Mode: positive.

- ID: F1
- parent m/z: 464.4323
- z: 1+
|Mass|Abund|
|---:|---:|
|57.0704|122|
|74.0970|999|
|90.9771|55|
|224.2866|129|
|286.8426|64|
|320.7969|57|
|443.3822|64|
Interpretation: Fragments with one fitting formula: 74.0970 C4H12N+, 57.0704 C4H9+. Formula: undetermined. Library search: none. Observed at 789 s.

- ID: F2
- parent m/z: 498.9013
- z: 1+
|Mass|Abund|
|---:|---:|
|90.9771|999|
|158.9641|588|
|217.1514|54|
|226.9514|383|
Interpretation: Likely salt cluster ion: C7H3O10F6Na6+. (p = 0.96). Observed at 790 s.

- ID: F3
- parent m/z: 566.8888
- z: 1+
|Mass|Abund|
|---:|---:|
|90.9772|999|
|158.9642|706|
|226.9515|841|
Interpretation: Likely inorganic or metal-containing ion. (p = 0.80). Observed at 790 s.

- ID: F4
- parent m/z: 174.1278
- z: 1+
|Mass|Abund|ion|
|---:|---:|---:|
|57.0707|18|C4H9+|
|73.0290|106||
|84.0817|20|C5H10N+ (loss of C7H6)|
|102.0918|118||
|118.0652|47|C8H8N+ (loss of C4H8)|
|132.0809|249|C9H10N+ (loss of C3H6)|
|144.0816|19|C10H10N+ (loss of C2H6)|
|145.0885|47|C10H11N+•|
|158.0956|29||
|159.1043|63|C11H13N+•|
|174.1278|999|C12H16N+ (precursor)|
Interpretation: [M+H]+ of C12H15N, probably 2,2,4-Trimethyl-1,2-dihydroquinoline, CC1=CC(C)(C)Nc2ccccc21. Class: Quinolines and derivatives. (p = 0.76). Observed at 790 s.
Chance of each structure for C12H15N [M+H]+: 76% 2,2,4-Trimethyl-1,2-dihydroquinoline, CC1=CC(C)(C)Nc2ccccc21; 24% something else

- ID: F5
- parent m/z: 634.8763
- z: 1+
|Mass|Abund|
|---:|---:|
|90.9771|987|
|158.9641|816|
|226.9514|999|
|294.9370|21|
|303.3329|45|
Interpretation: Likely inorganic or metal-containing ion. (p = 0.80). Observed at 791 s.

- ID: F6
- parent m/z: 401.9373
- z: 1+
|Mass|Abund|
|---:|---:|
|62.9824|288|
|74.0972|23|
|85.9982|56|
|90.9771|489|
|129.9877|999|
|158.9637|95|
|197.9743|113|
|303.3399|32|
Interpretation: Likely inorganic or metal-containing ion. (p = 0.80). Observed at 791 s.

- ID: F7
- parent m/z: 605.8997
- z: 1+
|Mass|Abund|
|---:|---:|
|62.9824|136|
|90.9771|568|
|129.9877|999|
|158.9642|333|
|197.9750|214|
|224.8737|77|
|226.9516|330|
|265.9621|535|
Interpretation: Likely inorganic or metal-containing ion. (p = 0.80). Observed at 792 s.

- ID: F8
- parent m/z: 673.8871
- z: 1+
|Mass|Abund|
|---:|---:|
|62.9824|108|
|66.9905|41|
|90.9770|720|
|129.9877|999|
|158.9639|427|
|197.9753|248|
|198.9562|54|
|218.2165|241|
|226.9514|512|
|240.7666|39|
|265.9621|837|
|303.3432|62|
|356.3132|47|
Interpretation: Likely inorganic or metal-containing ion. (p = 0.80). Observed at 792 s.

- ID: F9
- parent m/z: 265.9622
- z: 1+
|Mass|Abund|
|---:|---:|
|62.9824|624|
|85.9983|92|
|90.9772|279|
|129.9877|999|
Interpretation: Likely inorganic or metal-containing ion. (p = 0.80). Observed at 793 s.

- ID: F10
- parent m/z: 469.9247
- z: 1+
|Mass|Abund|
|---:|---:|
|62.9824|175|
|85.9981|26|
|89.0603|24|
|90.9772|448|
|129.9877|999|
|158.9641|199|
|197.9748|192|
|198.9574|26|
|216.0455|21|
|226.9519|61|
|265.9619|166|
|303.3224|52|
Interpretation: Likely inorganic or metal-containing ion. (p = 0.80). Observed at 793 s.

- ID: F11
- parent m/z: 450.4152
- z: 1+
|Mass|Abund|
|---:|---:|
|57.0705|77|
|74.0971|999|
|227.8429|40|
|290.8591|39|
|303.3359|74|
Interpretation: Fragments with one fitting formula: 74.0971 C4H12N+, 57.0705 C4H9+. Formula: undetermined. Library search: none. Observed at 794 s.

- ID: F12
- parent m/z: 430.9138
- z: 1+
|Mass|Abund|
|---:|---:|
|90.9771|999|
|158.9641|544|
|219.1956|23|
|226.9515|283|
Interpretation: Likely salt cluster ion: C6H6O12Na7+. (p = 0.84). Observed at 794 s.

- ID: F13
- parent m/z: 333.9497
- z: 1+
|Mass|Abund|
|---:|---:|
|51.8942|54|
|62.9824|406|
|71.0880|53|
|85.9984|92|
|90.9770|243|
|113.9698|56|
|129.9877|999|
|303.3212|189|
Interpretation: Likely inorganic or metal-containing ion. (p = 0.80). Observed at 794 s.

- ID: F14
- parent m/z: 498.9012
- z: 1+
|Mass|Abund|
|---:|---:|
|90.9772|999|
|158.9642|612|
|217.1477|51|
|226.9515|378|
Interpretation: Likely salt cluster ion: C7H3O10F6Na6+. (p = 0.96). Observed at 796 s.

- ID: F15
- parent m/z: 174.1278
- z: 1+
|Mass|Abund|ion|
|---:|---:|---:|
|52.0375|16||
|63.8911|14||
|73.0290|100||
|84.0812|19|C5H10N+ (loss of C7H6)|
|102.0917|122||
|118.0657|75|C8H8N+ (loss of C4H8)|
|126.9193|14||
|132.0810|211|C9H10N+ (loss of C3H6)|
|144.0807|21|C10H10N+ (loss of C2H6)|
|145.0885|55|C10H11N+•|
|146.0963|18|C10H12N+ (loss of C2H4)|
|152.9772|15||
|159.1041|56|C11H13N+•|
|174.1277|999|C12H16N+ (precursor)|
Interpretation: [M+H]+ of C12H15N, probably 2,2,4-Trimethyl-1,2-dihydroquinoline, CC1=CC(C)(C)Nc2ccccc21. Class: Quinolines and derivatives. (p = 0.76). Observed at 796 s.
Chance of each structure for C12H15N [M+H]+: 76% 2,2,4-Trimethyl-1,2-dihydroquinoline, CC1=CC(C)(C)Nc2ccccc21; 24% something else

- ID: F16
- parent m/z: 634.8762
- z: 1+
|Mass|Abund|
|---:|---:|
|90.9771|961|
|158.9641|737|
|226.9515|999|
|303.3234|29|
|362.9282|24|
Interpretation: Likely inorganic or metal-containing ion. (p = 0.80). Observed at 796 s.

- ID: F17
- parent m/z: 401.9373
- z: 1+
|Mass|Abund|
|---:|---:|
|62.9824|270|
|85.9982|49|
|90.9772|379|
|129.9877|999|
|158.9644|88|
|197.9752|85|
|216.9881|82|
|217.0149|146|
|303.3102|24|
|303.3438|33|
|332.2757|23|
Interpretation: Likely inorganic or metal-containing ion. (p = 0.80). Observed at 797 s.

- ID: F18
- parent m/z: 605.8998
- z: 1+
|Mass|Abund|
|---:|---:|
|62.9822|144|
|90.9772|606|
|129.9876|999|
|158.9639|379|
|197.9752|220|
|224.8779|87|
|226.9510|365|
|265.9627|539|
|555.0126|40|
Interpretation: Likely inorganic or metal-containing ion. (p = 0.80). Observed at 798 s.

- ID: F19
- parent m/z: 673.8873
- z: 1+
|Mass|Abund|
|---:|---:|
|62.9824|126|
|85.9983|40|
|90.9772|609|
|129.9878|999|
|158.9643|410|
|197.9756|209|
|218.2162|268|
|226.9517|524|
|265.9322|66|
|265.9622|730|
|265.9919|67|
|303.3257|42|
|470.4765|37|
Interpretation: Likely inorganic or metal-containing ion. (p = 0.80). Observed at 798 s.

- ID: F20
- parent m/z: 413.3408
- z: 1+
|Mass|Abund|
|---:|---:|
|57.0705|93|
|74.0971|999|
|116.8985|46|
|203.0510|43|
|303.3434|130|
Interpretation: Fragments with one fitting formula: 74.0971 C4H12N+, 57.0705 C4H9+. Formula: undetermined. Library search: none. Observed at 798 s.

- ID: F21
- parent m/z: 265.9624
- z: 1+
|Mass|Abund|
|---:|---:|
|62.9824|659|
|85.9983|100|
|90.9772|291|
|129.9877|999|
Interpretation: Likely inorganic or metal-containing ion. (p = 0.80). Observed at 798 s.

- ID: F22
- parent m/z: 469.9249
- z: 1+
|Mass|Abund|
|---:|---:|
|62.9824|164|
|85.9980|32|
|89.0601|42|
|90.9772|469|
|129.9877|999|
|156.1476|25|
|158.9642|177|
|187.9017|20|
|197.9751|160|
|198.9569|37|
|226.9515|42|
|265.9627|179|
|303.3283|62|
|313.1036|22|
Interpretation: Likely inorganic or metal-containing ion. (p = 0.80). Observed at 799 s.

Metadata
Instrument: Q Exactive
Study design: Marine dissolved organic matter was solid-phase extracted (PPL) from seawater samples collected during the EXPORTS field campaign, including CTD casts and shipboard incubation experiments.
Run details: run type: blank; method: LC-MS/MS positive mode, Q Exactive
Data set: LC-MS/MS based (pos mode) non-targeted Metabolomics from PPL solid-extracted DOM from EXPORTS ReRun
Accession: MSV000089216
